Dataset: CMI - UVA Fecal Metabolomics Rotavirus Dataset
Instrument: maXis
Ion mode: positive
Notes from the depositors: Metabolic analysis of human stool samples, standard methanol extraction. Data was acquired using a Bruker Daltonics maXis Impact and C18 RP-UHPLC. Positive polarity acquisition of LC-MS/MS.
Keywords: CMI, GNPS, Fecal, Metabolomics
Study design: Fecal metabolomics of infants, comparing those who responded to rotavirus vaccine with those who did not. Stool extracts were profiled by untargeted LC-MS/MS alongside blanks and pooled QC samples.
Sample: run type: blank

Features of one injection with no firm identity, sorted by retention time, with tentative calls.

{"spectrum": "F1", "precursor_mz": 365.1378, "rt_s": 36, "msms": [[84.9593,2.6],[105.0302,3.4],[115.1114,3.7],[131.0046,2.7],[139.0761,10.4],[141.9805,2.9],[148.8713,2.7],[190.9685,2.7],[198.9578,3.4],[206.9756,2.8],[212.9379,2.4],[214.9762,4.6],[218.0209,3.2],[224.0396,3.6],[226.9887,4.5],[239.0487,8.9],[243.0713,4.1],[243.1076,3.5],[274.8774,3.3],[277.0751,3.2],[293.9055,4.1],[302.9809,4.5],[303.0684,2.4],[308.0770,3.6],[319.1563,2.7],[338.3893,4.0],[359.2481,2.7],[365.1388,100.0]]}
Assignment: Tentative composition C20H22NaO5+. Another ion of the same compound would help confirm this.

{"spectrum": "F2", "precursor_mz": 239.1284, "rt_s": 40, "msms": [[76.9274,7.4],[83.0855,9.3,"C6H11+"],[99.0459,25.1],[105.0333,100.0,"C7H5O+"],[111.0779,7.4],[147.9846,6.0],[151.1125,7.7,"C10H15O+"],[153.9569,6.7],[163.0761,84.5,"C10H11O2+"],[163.1116,6.0,"C11H15O+"],[164.0777,14.1],[164.1723,10.3],[164.9670,10.8],[165.0110,9.6],[167.9287,6.9],[175.9859,7.9],[177.1049,8.1],[188.9731,5.0],[197.0129,6.9],[199.9527,7.2],[201.0220,9.1],[201.9555,7.2],[204.1027,5.0],[213.9543,9.8],[215.0170,7.4],[216.9830,10.8],[221.0355,9.8],[227.9634,6.5]]}
Assignment: Ion C13H19O4+, likely [M+H]+ of C13H18O4; structure open.

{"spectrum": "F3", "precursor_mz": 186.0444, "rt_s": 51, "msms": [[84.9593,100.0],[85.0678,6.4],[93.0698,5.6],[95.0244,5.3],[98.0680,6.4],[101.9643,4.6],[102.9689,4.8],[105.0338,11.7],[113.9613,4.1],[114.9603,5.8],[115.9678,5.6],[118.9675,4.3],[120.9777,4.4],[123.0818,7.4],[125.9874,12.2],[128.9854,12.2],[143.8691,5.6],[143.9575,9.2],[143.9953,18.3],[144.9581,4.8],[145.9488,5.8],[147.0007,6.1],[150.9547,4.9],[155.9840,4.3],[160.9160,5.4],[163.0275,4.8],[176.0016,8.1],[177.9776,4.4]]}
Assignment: Fragments with one fitting formula: 95.0244 C4H3N2O+.
